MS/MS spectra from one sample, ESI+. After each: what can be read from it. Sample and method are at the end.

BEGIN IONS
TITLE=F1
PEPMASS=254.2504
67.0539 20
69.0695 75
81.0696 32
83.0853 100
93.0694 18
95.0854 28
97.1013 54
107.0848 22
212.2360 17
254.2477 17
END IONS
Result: C16H32NO+; most likely C16H31NO as [M+H]+. No structure assigned. It comes off at 44.8 min.
Annotated peaks: 254.2477 = C16H32NO+ precursor; 212.2360 = C14H30N+ (loss of C2H2O); 107.0848 = C8H11+ (loss of C8H21NO); 97.1013 = C7H13+ (loss of C9H19NO); 95.0854 = C7H11+ (loss of C9H21NO); 93.0694 = C7H9+ (loss of C9H23NO); 83.0853 = C6H11+ (loss of C10H21NO); 81.0696 = C6H9+ (loss of C10H23NO); 69.0695 = C5H9+ (loss of C11H23NO); 67.0539 = C5H7+ (loss of C11H25NO)

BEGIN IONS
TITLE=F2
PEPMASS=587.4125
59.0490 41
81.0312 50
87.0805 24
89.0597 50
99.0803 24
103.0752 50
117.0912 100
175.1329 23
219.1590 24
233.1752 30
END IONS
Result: Low-mass fragments fit 89.0597 C4H9O2+, 59.0490 C3H7O+. No confident formula. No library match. It comes off at 44.9 min.

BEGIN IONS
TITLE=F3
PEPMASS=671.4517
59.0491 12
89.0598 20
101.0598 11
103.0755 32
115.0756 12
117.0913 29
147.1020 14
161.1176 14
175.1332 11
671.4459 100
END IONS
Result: Low-mass fragments fit 89.0598 C4H9O2+, 59.0491 C3H7O+. No confident formula. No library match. It comes off at 44.9 min.

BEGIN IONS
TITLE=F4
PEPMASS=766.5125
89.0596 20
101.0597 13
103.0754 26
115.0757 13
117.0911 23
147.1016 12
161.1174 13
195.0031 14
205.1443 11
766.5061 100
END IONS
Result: Low-mass fragments fit 89.0596 C4H9O2+. No confident formula. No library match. It comes off at 45.0 min.

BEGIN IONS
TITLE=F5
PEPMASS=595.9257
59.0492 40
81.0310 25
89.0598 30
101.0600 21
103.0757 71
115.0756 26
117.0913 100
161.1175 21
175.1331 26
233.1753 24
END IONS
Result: Low-mass fragments fit 89.0598 C4H9O2+, 59.0492 C3H7O+. No confident formula. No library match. It comes off at 45.1 min.

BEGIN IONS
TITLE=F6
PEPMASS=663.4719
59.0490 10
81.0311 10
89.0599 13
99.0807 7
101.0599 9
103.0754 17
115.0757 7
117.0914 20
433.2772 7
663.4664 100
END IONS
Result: Ion formula probably C33H68NaO11+. Another ion of the same compound would help confirm this. It comes off at 45.1 min.
Annotated peaks: 663.4664 = C33H68NaO11+ precursor; 433.2772 = C20H42NaO8+; 117.0914 = C6H13O2+; 115.0757 = C6H11O2+; 103.0754 = C5H11O2+; 101.0599 = C5H9O2+; 99.0807 = C6H11O+; 89.0599 = C4H9O2+; 81.0311 = C3H6NaO+; 59.0490 = C3H7O+

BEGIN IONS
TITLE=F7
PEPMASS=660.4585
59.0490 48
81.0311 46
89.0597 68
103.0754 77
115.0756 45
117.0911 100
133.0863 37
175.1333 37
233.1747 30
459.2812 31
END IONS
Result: Low-mass fragments fit 89.0597 C4H9O2+, 59.0490 C3H7O+. No confident formula. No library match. It comes off at 45.1 min.

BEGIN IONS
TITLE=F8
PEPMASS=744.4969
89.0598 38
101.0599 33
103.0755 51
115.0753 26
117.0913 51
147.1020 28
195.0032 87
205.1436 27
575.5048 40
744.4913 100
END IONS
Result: Low-mass fragments fit 89.0598 C4H9O2+. No confident formula. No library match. It comes off at 45.2 min.

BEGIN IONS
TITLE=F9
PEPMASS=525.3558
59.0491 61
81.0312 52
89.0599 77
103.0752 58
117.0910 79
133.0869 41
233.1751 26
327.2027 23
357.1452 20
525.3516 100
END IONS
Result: Low-mass fragments fit 89.0599 C4H9O2+, 59.0491 C3H7O+. No confident formula. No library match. It comes off at 45.2 min.

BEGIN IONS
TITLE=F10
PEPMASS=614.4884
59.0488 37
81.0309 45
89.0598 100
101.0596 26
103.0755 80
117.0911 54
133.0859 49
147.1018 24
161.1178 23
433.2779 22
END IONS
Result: Ion formula probably C31H68NO10+. It comes off at 45.2 min.
Annotated peaks: 161.1178 = C8H17O3+; 147.1018 = C7H15O3+; 133.0859 = C6H13O3+; 117.0911 = C6H13O2+; 103.0755 = C5H11O2+; 101.0596 = C5H9O2+; 89.0598 = C4H9O2+; 59.0488 = C3H7O+
Ranked candidates for C31H64O10 [M+NH4]+: CCCCCCCCCCCCCOCCOCCOCCOCCOCCOCCOCCOCCOCCO (10%); CCCCCCCCCCCOCC(C)OCC(C)OCCOCCOCCOCCOCCOCCOCCO (6%); CCCCCCCOCCOCCOCCOCCOCCOCCOCCOCCOCCOCCCCCC (4%); CCCCCCCCCCOCC(C)OCC(C)OCC(C)OCCOCCOCCOCCOCCOCCO (4%); something else (76%)

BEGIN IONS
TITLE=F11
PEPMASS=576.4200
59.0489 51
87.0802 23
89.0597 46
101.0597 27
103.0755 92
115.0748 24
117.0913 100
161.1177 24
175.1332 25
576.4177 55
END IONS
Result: Low-mass fragments fit 89.0597 C4H9O2+, 59.0489 C3H7O+. No confident formula. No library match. It comes off at 45.3 min.

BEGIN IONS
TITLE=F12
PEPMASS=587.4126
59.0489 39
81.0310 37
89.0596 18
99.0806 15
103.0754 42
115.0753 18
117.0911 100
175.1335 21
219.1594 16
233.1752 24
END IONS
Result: Low-mass fragments fit 89.0596 C4H9O2+, 59.0489 C3H7O+. No confident formula. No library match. It comes off at 45.3 min.

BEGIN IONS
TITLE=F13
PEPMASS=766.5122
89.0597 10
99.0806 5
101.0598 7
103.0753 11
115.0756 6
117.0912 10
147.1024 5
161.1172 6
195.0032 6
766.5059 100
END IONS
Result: Low-mass fragments fit 147.1024 C7H15O3+, 89.0597 C4H9O2+. No confident formula. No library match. It comes off at 45.3 min.

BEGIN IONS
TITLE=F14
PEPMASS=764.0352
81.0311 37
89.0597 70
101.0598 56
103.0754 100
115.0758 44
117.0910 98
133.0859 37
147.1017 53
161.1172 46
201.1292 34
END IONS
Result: Low-mass fragments fit 89.0597 C4H9O2+. No confident formula. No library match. It comes off at 45.3 min.

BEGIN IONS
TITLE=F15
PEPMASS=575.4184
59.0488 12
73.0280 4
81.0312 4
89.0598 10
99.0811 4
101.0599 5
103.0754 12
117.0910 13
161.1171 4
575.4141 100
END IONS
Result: Ion formula probably C29H60NaO9+. Another ion of the same compound would help confirm this. It comes off at 45.4 min.
Annotated peaks: 575.4141 = C29H60NaO9+ precursor; 161.1171 = C8H17O3+; 117.0910 = C6H13O2+; 103.0754 = C5H11O2+; 101.0599 = C5H9O2+; 99.0811 = C6H11O+; 89.0598 = C4H9O2+; 81.0312 = C3H6NaO+; 73.0280 = C3H5O2+; 59.0488 = C3H7O+

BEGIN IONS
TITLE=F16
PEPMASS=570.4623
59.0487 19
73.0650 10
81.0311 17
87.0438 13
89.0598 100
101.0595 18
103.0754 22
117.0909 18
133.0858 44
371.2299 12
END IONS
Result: C29H64NO9+; most likely C29H60O9 as [M+NH4]+. No structure assigned. This scan alone may not settle the call. It comes off at 45.4 min.
Annotated peaks: 371.2299 = C16H35O9+ (loss of C13H29N); 133.0858 = C6H13O3+; 117.0909 = C6H13O2+; 103.0754 = C5H11O2+; 101.0595 = C5H9O2+; 89.0598 = C4H9O2+; 87.0438 = C4H7O2+; 73.0650 = C4H9O+; 59.0487 = C3H7O+
Ranked candidates for C29H60O9 [M+NH4]+: CCCCCCCCCCCC(C)OCCOCCOCCOCCOCCOCCOCCOCCO (21%); CCCCCCCCCCCCCOCCOCCOCCOCCOCCOCCOCCOCCO (11%); CCCCCCCCCCC(CC)OCCOCCOCCOCCOCCOCCOCCOCCO (in silico) (3%); CCCCCCC(CCCCCC)OCCOCCOCCOCCOCCOCCOCCOCCO (in silico) (3%); something else (62%)

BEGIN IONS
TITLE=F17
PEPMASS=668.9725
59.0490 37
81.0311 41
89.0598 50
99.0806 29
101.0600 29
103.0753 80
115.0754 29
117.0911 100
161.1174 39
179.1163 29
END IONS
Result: Low-mass fragments fit 89.0598 C4H9O2+, 59.0490 C3H7O+. No confident formula. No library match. It comes off at 45.5 min.

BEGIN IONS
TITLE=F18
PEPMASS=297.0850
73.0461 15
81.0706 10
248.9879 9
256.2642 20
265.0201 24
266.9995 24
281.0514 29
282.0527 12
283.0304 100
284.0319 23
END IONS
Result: Low-mass fragments fit 81.0706 C6H9+. No confident formula. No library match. It comes off at 45.6 min.

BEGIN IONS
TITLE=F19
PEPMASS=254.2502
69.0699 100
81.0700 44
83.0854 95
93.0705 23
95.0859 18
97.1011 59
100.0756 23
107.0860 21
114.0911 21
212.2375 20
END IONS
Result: C16H32NO+; most likely C16H31NO as [M+H]+. No structure assigned. It comes off at 45.6 min.
Annotated peaks: 212.2375 = C14H30N+ (loss of C2H2O); 114.0911 = C6H12NO+ (loss of C10H20); 107.0860 = C8H11+ (loss of C8H21NO); 100.0756 = C5H10NO+ (loss of C11H22); 97.1011 = C7H13+ (loss of C9H19NO); 95.0859 = C7H11+ (loss of C9H21NO); 93.0705 = C7H9+ (loss of C9H23NO); 83.0854 = C6H11+ (loss of C10H21NO); 81.0700 = C6H9+ (loss of C10H23NO); 69.0699 = C5H9+ (loss of C11H23NO)

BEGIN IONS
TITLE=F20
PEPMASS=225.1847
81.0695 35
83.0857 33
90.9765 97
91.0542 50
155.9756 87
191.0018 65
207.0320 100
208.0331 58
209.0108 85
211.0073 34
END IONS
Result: Low-mass fragments fit 83.0857 C6H11+, 81.0695 C6H9+. No confident formula. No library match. It comes off at 45.7 min.

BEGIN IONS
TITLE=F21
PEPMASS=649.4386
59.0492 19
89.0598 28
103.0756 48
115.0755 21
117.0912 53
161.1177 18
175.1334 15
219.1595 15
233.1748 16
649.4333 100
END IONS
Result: Low-mass fragments fit 89.0598 C4H9O2+, 59.0492 C3H7O+. Formula candidates: C37H61O9+, score 0.23. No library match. It comes off at 45.8 min.

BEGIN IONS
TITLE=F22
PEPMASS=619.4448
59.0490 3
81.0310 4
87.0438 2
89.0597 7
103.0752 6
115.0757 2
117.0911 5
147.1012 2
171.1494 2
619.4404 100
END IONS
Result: Low-mass fragments fit 89.0597 C4H9O2+, 87.0438 C4H7O2+, 59.0490 C3H7O+. No confident formula. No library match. It comes off at 45.8 min.

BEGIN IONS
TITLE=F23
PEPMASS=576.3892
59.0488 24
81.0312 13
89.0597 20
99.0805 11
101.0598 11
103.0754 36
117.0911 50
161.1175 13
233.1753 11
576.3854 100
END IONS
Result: Low-mass fragments fit 89.0597 C4H9O2+, 59.0488 C3H7O+. No confident formula. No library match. It comes off at 45.8 min.

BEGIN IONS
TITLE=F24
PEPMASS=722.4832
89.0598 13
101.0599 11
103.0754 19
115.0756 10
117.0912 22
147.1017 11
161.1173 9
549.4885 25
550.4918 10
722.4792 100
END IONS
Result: Low-mass fragments fit 89.0598 C4H9O2+. No confident formula. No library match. It comes off at 45.8 min.

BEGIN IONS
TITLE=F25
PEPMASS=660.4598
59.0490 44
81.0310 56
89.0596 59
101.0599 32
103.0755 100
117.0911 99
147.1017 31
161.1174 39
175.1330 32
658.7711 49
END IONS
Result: Low-mass fragments fit 89.0596 C4H9O2+, 59.0490 C3H7O+. No confident formula. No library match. It comes off at 45.9 min.

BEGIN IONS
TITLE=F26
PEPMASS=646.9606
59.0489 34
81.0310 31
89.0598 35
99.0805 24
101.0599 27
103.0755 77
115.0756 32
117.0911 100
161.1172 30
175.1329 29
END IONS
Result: Low-mass fragments fit 89.0598 C4H9O2+, 59.0489 C3H7O+. No confident formula. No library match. It comes off at 45.9 min.

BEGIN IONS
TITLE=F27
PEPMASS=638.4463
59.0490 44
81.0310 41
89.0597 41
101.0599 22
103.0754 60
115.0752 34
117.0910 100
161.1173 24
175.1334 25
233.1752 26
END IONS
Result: Low-mass fragments fit 89.0597 C4H9O2+, 59.0490 C3H7O+. Formula candidates: C34H60N3O8+, score 0.13. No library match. It comes off at 45.9 min.

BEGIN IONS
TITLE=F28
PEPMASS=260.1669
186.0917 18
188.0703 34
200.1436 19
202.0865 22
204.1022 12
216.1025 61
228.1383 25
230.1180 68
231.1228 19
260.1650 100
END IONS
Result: C16H22NO2+; most likely C16H21NO2 as [M+H]+. No structure assigned. It comes off at 46.0 min.
Annotated peaks: 260.1650 = C16H22NO2+ precursor; 230.1180 = C14H16NO2+ (loss of C2H6); 228.1383 = C15H18NO+ (loss of CH4O); 216.1025 = C13H14NO2+ (loss of C3H8); 204.1022 = C12H14NO2+ (loss of C4H8); 202.0865 = C12H12NO2+ (loss of C4H10); 200.1436 = C14H18N+ (loss of C2H4O2); 188.0703 = C11H10NO2+ (loss of C5H12); 186.0917 = C12H12NO+ (loss of C4H10O)

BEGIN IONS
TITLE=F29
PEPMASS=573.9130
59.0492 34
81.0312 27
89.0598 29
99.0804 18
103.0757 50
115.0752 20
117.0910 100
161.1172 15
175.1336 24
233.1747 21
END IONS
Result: Low-mass fragments fit 89.0598 C4H9O2+, 59.0492 C3H7O+. No confident formula. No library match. It comes off at 46.0 min.

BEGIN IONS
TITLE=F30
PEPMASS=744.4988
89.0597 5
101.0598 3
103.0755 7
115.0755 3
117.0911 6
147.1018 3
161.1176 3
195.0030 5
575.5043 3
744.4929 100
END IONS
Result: Low-mass fragments fit 89.0597 C4H9O2+. No confident formula. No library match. It comes off at 46.0 min.

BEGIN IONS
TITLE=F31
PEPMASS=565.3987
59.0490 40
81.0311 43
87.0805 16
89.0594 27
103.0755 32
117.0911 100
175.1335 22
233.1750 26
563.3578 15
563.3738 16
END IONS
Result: Low-mass fragments fit 89.0594 C4H9O2+, 59.0490 C3H7O+. No confident formula. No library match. It comes off at 46.1 min.

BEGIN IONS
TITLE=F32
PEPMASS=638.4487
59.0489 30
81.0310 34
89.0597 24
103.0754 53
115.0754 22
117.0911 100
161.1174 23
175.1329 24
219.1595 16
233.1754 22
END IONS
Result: Low-mass fragments fit 89.0597 C4H9O2+, 59.0489 C3H7O+. No confident formula. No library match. It comes off at 46.3 min.

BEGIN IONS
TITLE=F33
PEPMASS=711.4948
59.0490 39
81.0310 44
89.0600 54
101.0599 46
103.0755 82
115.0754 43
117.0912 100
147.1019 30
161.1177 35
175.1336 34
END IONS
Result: Low-mass fragments fit 89.0600 C4H9O2+, 59.0490 C3H7O+. No confident formula. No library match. It comes off at 46.3 min.

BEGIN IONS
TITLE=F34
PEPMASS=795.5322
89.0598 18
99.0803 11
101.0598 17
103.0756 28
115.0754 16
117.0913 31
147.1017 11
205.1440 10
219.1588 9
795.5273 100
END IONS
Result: Low-mass fragments fit 89.0598 C4H9O2+. No confident formula. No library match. It comes off at 46.4 min.

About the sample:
Organism or sample type: Nocardia
MS platform: maXis
Preparation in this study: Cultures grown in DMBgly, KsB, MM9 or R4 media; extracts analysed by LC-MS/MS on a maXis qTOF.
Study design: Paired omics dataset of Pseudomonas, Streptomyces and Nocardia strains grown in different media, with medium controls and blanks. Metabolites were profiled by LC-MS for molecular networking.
Sample metadata: medium: MM9; strain: IFM0406
Dataset: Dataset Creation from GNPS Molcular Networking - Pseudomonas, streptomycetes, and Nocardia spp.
